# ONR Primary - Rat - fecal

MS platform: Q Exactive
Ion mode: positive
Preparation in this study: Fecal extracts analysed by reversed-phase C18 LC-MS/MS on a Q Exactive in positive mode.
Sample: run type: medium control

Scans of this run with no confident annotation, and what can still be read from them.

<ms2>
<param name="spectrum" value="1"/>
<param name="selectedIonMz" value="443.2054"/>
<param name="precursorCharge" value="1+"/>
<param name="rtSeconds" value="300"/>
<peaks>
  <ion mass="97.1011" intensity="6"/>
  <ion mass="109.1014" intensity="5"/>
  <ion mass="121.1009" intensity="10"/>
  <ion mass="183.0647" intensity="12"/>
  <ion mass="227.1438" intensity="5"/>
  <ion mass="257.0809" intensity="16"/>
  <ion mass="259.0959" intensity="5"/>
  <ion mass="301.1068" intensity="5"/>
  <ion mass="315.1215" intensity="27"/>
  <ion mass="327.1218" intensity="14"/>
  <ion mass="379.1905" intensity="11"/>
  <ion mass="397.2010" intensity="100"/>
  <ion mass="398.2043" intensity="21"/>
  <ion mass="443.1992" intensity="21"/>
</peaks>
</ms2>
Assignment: Mass differences fit CH2O2 to 397.2010, CH2O2 + H2O to 379.1905. Low-mass fragments fit 121.1009 C9H13+, 109.1014 C8H13+, 97.1011 C7H13+.

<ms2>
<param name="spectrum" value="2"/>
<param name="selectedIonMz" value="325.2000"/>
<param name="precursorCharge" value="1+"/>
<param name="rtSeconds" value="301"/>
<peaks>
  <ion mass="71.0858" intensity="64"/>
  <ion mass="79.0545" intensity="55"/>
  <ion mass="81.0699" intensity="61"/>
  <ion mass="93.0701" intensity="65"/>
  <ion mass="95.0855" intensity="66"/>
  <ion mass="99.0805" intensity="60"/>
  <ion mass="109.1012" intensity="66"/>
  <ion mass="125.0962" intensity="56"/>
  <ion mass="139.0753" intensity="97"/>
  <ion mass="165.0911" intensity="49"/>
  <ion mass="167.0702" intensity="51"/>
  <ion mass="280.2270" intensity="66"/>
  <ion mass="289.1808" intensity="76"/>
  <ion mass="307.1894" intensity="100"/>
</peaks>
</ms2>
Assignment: Mass differences fit H2O to 307.1894. Main product ions: 307.1894 C18H27O4+, 139.0753 C8H11O2+. Ion C18H29O5+, likely [M+H]+ of C18H28O5; structure open.

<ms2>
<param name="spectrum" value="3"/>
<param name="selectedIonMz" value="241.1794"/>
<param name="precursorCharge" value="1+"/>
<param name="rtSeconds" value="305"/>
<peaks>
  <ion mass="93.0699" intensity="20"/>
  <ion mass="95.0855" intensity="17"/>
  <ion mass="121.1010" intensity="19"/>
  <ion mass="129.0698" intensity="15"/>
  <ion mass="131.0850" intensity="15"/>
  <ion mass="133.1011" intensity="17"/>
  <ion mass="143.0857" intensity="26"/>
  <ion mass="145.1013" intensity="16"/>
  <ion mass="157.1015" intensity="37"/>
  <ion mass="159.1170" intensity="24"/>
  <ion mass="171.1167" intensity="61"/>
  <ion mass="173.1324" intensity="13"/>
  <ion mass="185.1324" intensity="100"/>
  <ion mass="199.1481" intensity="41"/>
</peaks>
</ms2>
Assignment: Fragments: 171.1167 C13H15+, 157.1015 C12H13+. Ion formula probably C14H25O3+.

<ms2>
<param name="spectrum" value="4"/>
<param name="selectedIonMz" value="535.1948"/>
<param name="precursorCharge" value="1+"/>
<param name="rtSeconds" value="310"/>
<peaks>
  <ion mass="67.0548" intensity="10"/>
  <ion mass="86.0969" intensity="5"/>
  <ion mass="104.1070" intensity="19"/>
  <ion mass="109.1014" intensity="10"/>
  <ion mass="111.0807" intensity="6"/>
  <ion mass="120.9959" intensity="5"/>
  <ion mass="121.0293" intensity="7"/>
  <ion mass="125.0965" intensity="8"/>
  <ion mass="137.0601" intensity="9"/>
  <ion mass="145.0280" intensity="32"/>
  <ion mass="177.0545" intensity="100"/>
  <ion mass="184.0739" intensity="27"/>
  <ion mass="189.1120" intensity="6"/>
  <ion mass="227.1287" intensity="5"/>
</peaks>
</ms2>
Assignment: Low-mass fragments fit 137.0601 C8H9O2+, 125.0965 C8H13O+, 111.0807 C7H11O+, 109.1014 C8H13+, 104.1070 C5H14NO+, 86.0969 C5H12N+.

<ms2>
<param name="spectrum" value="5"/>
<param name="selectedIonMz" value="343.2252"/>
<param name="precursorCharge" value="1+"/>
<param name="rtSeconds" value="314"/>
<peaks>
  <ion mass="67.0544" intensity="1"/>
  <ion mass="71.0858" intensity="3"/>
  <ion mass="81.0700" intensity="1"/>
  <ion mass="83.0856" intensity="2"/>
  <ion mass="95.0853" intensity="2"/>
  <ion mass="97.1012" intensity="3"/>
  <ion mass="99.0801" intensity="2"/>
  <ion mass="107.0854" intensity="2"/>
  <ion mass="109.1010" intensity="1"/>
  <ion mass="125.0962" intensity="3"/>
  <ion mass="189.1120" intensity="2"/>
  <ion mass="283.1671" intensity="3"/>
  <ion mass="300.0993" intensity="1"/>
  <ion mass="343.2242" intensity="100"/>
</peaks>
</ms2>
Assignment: Ion formula probably C20H32NaO3+. Another ion of the same compound would help confirm this.

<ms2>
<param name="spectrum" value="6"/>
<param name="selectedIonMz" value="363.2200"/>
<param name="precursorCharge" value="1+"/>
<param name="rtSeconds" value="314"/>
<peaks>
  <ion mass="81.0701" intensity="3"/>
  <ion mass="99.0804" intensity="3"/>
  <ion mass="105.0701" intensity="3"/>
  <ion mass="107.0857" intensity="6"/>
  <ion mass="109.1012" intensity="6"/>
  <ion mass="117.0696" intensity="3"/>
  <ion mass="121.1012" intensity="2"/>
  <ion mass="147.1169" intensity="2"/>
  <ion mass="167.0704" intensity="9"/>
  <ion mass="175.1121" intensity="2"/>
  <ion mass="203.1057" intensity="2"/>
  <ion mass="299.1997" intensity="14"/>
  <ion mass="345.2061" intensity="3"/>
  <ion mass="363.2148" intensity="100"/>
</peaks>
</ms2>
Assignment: Low-mass fragments fit 147.1169 C11H15+, 121.1012 C9H13+, 117.0696 C9H9+, 109.1012 C8H13+, 107.0857 C8H11+, 105.0701 C8H9+, 99.0804 C6H11O+, 81.0701 C6H9+.

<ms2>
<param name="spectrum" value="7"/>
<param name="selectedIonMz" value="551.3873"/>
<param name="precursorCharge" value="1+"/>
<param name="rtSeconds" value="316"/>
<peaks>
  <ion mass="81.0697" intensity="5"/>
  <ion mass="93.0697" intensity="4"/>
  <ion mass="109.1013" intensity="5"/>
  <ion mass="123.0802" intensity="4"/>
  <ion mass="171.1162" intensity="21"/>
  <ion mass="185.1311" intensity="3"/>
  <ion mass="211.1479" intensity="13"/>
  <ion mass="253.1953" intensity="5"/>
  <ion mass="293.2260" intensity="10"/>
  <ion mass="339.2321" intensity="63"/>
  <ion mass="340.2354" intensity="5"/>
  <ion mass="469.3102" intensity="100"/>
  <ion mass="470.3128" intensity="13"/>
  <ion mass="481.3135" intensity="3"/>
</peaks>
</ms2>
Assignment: Ranked ion formulas (unconfirmed): C39H51O2+, score 0.66. Under C39H51O2+: peaks explained: 469.3102 C33H41O2+, 339.2321 C23H31O2+, 171.1162 C13H15+.

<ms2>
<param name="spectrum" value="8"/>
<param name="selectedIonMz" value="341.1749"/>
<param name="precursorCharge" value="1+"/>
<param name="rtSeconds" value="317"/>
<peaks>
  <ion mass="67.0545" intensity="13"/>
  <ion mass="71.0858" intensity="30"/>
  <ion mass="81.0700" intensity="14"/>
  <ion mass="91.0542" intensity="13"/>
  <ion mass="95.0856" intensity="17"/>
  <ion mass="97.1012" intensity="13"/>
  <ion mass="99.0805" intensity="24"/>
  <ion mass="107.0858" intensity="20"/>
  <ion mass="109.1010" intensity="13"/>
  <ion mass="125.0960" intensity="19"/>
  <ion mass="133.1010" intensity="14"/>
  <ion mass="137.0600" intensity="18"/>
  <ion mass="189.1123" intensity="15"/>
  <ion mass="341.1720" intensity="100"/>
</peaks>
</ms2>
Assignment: Ranked ion formulas (unconfirmed): C21H25O4+, score 0.63. Under C21H25O4+: fragments: 125.0960 C8H13O+, 107.0858 C8H11+, 99.0805 C6H11O+, 71.0858 C5H11+.

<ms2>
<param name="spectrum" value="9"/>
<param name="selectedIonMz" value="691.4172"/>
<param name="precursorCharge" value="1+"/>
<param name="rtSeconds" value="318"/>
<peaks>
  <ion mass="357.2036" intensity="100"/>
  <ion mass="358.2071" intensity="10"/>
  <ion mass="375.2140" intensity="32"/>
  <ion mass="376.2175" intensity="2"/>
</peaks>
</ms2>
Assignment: Main product ions: 375.2140 C20H32NaO5+, 357.2036 C20H30NaO4+. Ion formula probably C40H60NaO8+.

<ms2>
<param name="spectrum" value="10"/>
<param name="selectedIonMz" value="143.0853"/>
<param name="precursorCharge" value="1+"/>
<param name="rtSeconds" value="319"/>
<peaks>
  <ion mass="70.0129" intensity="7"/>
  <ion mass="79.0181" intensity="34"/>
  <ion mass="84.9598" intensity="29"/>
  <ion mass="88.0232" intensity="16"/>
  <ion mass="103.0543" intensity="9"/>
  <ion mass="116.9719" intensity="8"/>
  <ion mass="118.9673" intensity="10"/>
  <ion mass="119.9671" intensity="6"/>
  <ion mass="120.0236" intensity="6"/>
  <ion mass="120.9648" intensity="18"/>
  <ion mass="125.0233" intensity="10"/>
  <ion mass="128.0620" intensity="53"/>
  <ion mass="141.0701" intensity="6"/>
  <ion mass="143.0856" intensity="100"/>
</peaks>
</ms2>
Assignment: Composition C11H11+; not identified further. Possibly formed in the source.

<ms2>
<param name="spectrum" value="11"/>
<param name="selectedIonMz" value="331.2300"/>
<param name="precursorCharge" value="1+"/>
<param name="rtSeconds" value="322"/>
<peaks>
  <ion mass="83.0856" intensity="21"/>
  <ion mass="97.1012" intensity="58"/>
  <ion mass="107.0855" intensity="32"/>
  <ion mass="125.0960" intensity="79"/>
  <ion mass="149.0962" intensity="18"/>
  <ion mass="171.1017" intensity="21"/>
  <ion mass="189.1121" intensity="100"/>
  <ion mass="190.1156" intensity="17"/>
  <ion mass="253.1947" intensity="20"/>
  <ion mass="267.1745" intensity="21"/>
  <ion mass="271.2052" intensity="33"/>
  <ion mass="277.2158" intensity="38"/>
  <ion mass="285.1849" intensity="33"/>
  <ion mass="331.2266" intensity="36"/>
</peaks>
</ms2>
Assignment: Low-mass fragments fit 171.1017 C9H15O3+, 125.0960 C8H13O+, 107.0855 C8H11+, 97.1012 C7H13+, 83.0856 C6H11+.

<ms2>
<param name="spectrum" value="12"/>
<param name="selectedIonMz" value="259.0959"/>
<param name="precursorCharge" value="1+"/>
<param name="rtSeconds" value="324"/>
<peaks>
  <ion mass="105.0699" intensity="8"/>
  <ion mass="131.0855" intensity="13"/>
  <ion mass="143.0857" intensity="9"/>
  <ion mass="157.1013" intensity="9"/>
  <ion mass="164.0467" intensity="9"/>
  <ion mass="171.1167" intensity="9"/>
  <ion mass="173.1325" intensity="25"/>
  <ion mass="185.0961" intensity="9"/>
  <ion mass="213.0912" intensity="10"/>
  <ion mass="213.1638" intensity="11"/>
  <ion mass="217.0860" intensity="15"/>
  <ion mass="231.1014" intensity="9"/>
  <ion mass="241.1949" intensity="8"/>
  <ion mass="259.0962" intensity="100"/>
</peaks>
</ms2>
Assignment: Mass differences fit CO to 231.1014, C2H2O to 217.0860, CH2O2 to 213.0912, C2H2O3 to 185.0961. Assigned ions: 231.1014 C14H15O3+, 217.0860 C13H13O3+, 213.0912 C14H13O2+, 131.0855 C10H11+. Composition C15H15O4+; not identified further.

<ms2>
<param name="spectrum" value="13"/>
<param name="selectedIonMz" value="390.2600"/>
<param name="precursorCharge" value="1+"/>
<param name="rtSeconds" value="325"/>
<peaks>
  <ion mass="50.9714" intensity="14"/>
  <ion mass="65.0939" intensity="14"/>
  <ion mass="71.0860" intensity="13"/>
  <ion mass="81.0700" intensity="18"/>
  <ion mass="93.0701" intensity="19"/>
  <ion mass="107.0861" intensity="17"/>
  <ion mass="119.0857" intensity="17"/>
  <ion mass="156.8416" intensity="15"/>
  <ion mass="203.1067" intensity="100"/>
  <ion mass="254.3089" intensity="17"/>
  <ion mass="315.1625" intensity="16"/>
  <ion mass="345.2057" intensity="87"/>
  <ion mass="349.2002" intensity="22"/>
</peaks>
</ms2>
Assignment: Low-mass fragments fit 119.0857 C9H11+, 93.0701 C7H9+, 81.0700 C6H9+, 71.0860 C5H11+.

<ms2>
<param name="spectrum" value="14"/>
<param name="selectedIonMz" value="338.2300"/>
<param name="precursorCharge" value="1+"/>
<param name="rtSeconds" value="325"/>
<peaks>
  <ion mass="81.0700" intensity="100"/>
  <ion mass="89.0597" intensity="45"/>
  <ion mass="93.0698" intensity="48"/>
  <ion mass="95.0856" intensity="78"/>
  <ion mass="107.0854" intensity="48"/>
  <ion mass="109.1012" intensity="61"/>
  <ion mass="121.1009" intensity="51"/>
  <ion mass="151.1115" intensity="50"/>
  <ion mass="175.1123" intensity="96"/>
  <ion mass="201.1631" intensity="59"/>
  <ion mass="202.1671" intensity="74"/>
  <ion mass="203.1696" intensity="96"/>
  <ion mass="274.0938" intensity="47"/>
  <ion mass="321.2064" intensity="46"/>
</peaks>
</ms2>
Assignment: Low-mass fragments fit 121.1009 C9H13+, 109.1012 C8H13+, 107.0854 C8H11+, 95.0856 C7H11+, 93.0698 C7H9+, 89.0597 C4H9O2+, 81.0700 C6H9+.

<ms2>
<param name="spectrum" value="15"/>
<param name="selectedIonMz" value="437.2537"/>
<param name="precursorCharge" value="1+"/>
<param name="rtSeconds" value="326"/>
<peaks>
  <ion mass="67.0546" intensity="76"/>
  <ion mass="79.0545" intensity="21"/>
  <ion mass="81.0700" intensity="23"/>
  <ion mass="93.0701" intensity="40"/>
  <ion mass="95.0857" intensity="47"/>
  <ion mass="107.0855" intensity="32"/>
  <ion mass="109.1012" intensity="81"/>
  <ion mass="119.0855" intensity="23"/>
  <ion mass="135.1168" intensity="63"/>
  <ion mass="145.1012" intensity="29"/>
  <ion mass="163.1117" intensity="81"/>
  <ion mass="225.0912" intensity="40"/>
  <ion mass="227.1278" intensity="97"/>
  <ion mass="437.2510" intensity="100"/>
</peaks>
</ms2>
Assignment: Ion formula probably C24H37O7+.

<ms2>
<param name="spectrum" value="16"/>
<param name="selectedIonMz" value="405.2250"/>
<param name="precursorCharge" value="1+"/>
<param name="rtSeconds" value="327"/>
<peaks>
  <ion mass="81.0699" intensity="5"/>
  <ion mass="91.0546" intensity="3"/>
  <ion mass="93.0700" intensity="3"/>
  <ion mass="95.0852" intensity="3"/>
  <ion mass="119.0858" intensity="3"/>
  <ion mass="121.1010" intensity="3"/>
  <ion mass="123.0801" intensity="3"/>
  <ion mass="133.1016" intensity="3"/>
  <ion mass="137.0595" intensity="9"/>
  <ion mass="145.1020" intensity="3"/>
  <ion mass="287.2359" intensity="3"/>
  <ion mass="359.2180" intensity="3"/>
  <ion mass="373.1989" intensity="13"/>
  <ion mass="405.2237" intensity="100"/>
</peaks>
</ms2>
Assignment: Mass differences fit CH4O to 373.1989. Low-mass fragments fit 133.1016 C10H13+, 123.0801 C8H11O+, 121.1010 C9H13+, 119.0858 C9H11+, 95.0852 C7H11+, 93.0700 C7H9+, 91.0546 C7H7+, 81.0699 C6H9+.

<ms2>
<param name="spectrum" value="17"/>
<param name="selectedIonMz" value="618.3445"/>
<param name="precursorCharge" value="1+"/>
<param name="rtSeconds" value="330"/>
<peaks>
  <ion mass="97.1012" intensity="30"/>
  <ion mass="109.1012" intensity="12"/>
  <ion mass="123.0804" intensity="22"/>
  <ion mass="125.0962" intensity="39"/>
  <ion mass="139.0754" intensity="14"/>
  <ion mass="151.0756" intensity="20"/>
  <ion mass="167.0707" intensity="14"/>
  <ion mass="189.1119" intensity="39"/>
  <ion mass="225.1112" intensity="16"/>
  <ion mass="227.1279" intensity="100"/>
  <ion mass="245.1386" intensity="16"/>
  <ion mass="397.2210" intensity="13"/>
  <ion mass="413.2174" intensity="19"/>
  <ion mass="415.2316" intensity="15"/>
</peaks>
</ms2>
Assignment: Low-mass fragments fit 167.0707 C9H11O3+, 151.0756 C9H11O2+, 139.0754 C8H11O2+, 125.0962 C8H13O+, 123.0804 C8H11O+, 109.1012 C8H13+, 97.1012 C7H13+.

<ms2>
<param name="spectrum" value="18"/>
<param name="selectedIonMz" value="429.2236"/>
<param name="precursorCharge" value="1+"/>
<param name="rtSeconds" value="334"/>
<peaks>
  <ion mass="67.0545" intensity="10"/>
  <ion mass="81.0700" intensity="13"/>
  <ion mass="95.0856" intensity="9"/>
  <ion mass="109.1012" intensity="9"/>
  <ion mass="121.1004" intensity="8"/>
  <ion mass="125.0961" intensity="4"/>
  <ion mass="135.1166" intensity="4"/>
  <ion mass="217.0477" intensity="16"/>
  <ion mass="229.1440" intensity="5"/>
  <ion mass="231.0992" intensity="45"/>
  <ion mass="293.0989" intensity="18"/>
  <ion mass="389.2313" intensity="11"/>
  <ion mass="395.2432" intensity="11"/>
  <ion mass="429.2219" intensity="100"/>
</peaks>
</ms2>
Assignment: Low-mass fragments fit 135.1166 C10H15+, 125.0961 C8H13O+, 109.1012 C8H13+, 95.0856 C7H11+, 81.0700 C6H9+, 67.0545 C5H7+. Ranked ion formulas (unconfirmed): C23H34NaO6+, score 0.12.

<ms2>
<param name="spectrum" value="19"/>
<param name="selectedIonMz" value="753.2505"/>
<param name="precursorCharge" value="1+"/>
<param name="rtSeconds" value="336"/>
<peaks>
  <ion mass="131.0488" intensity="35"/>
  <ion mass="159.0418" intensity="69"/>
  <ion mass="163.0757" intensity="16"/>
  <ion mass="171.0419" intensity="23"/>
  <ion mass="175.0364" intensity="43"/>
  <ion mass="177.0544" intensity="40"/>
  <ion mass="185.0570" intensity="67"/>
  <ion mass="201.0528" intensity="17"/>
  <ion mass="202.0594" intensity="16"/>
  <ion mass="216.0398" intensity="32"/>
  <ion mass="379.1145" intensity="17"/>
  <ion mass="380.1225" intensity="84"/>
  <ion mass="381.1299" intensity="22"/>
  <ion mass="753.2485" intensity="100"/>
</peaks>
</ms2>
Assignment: [M+Na]+ of C40H42O13; a weak lead is COc1ccc(C(O)C(COC(=O)C=Cc2ccc(O)c(OC)c2)Oc2ccc(CCCOC(=O)C=Cc3ccc(O)c(OC)c3)cc2OC)cc1O or something close to it.
Possible structures for C40H42O13 [M+Na]+ (probability): Erythro-carolignan E, COc1cc(C=CC(=O)OCCCc2ccc(OC(COC(=O)C=Cc3ccc(O)c(OC)c3)C(O)c3ccc(O)c(OC)c3)c(OC)c2)ccc1O 0.30; COc1ccc(C(O)C(COC(=O)C=Cc2ccc(O)c(OC)c2)Oc2ccc(CCCOC(=O)C=Cc3ccc(O)c(OC)c3)cc2OC)cc1O 0.05; not listed 0.65

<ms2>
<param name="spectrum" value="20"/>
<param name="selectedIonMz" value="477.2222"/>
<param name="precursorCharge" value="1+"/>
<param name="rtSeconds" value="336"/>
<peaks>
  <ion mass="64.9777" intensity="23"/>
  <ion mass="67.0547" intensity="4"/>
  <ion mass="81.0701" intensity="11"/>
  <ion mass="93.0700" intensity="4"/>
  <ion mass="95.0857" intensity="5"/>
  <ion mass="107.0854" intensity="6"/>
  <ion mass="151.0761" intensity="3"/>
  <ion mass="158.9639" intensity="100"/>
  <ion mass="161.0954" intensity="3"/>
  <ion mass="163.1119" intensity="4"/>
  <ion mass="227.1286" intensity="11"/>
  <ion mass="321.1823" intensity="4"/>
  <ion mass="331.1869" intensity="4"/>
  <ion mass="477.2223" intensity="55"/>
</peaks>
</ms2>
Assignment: Low-mass fragments fit 107.0854 C8H11+, 95.0857 C7H11+, 81.0701 C6H9+.

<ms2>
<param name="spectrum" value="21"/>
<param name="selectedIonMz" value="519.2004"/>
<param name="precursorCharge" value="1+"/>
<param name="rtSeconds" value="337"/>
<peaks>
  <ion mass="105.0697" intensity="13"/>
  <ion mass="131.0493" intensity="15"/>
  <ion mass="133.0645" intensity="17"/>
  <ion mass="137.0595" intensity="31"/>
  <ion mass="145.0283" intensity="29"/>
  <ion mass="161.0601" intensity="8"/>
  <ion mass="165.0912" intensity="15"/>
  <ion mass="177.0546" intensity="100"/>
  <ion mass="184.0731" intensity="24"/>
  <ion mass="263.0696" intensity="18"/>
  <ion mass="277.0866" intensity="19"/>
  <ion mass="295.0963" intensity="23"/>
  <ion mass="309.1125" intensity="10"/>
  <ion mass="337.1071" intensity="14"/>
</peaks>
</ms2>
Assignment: Peaks explained: 177.0546 C10H9O3+, 137.0595 C8H9O2+. Ion formula probably C30H31O8+.

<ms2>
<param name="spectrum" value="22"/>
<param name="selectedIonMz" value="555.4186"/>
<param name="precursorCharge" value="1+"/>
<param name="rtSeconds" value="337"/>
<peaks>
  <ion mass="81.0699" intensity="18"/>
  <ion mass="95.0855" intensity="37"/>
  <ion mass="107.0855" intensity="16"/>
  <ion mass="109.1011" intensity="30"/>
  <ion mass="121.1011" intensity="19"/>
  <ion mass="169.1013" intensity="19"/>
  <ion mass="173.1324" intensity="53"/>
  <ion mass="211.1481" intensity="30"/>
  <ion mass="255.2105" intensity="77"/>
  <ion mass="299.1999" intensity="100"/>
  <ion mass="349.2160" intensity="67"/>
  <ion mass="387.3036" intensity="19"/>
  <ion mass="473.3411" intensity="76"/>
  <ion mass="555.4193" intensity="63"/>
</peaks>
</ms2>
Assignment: Ranked ion formulas (unconfirmed): C39H55O2+, score 0.88. Under C39H55O2+: fragment formulas: 473.3411 C33H45O2+, 299.1999 C20H27O2+, 255.2105 C19H27+.

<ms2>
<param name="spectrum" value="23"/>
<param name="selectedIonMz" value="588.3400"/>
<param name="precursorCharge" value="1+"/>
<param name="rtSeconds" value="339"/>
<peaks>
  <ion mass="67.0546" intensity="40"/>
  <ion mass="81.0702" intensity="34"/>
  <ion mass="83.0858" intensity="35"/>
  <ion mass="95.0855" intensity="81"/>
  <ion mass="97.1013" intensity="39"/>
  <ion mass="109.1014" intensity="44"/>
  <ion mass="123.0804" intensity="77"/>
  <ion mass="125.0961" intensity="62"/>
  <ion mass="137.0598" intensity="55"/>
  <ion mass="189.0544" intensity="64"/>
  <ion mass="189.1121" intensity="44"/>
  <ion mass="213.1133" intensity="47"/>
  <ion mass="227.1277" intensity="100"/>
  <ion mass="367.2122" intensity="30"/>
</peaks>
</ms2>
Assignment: Low-mass fragments fit 137.0598 C8H9O2+, 125.0961 C8H13O+, 123.0804 C8H11O+, 109.1014 C8H13+, 97.1013 C7H13+, 95.0855 C7H11+, 83.0858 C6H11+, 67.0546 C5H7+.

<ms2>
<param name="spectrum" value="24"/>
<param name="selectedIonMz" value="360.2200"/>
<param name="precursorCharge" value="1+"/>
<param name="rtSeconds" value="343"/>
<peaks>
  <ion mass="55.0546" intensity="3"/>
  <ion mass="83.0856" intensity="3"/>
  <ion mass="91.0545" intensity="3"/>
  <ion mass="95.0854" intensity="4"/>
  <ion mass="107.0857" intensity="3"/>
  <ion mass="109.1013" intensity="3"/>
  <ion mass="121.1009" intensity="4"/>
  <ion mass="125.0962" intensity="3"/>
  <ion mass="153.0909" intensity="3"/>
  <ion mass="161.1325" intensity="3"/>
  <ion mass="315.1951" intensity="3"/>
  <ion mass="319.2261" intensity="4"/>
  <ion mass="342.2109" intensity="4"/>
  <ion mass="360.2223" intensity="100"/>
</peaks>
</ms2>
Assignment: Mass differences fit H2O to 342.2109. Fragment formulas: 342.2109 C18H32NO3S+, 95.0854 C7H11+. Ion formula probably C18H34NO4S+.

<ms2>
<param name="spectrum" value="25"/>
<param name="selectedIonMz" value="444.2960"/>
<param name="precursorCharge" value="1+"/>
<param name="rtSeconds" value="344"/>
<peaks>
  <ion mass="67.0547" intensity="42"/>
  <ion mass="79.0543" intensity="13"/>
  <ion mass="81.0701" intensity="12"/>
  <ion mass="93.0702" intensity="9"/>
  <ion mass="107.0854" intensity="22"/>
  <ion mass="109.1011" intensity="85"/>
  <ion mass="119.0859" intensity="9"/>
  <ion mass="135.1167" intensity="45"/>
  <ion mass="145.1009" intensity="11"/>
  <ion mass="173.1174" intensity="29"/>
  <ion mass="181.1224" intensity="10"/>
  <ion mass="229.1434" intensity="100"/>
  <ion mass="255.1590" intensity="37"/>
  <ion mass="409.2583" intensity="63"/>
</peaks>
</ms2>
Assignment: Low-mass fragments fit 173.1174 C9H17O3+, 145.1009 C11H13+, 135.1167 C10H15+, 109.1011 C8H13+, 107.0854 C8H11+, 81.0701 C6H9+, 79.0543 C6H7+, 67.0547 C5H7+. Ranked ion formulas (unconfirmed): C23H42NO7+, score 0.44. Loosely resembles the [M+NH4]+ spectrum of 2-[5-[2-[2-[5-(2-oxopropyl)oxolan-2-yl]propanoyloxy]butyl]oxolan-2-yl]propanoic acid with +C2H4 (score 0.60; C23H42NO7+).

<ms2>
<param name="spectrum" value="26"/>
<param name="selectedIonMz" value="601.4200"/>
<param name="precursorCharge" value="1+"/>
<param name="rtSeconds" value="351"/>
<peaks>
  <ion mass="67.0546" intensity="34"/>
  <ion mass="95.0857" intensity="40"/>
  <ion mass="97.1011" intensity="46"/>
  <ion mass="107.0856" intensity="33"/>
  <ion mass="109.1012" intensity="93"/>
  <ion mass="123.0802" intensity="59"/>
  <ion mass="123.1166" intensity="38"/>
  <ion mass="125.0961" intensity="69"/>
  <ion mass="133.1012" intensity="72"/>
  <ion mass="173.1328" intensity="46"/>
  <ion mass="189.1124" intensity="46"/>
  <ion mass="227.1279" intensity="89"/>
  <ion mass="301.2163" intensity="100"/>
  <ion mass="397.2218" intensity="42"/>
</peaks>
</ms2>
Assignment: The ion at 301.2163 would be the monomer if this is a proton-bound dimer. Ranked ion formulas (unconfirmed): C35H57N2O6+, score 0.69. Under C35H57N2O6+: main product ions: 301.2163 C20H29O2+, 227.1279 C12H19O4+, 109.1012 C8H13+.

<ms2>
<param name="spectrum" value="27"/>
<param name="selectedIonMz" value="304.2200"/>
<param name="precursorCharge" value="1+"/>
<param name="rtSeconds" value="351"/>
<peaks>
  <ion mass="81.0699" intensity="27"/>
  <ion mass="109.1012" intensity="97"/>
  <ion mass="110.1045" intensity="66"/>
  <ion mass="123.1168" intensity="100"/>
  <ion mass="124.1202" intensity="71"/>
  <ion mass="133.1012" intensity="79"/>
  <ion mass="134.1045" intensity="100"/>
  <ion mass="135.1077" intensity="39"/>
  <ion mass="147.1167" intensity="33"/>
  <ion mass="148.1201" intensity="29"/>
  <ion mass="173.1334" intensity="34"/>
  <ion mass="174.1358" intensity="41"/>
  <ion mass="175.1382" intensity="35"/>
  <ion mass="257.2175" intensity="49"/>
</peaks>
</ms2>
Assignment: Low-mass fragments fit 81.0699 C6H9+.

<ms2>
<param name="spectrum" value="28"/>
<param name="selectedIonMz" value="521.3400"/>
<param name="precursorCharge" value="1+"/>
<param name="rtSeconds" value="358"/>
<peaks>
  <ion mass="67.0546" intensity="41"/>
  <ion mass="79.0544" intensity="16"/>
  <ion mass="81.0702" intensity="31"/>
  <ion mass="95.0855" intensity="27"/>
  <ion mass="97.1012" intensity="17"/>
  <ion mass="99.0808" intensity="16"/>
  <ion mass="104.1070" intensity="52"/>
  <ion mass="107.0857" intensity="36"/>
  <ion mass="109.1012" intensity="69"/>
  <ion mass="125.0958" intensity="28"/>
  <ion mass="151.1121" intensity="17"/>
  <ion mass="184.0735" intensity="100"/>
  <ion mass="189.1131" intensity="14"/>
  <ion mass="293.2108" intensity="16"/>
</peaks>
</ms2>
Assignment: Ranked ion formulas (unconfirmed): C29H49N2O4S+, score 0.50. Under C29H49N2O4S+: fragments: 125.0958 C8H13O+, 109.1012 C8H13+, 107.0857 C8H11+, 104.1070 C5H14NO+, 81.0702 C6H9+, 67.0546 C5H7+.

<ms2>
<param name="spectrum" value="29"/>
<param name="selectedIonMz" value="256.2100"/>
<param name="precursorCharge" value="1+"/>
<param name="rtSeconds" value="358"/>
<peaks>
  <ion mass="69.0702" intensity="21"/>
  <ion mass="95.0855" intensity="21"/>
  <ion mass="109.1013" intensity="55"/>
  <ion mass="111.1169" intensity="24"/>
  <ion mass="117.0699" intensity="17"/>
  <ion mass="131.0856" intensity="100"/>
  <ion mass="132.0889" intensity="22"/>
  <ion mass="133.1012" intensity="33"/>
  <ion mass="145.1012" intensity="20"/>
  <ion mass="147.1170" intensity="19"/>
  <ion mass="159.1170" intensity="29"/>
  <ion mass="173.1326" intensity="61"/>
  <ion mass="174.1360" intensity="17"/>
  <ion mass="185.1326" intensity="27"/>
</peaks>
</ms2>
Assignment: Low-mass fragments fit 111.1169 C8H15+, 109.1013 C8H13+, 95.0855 C7H11+, 69.0702 C5H9+.
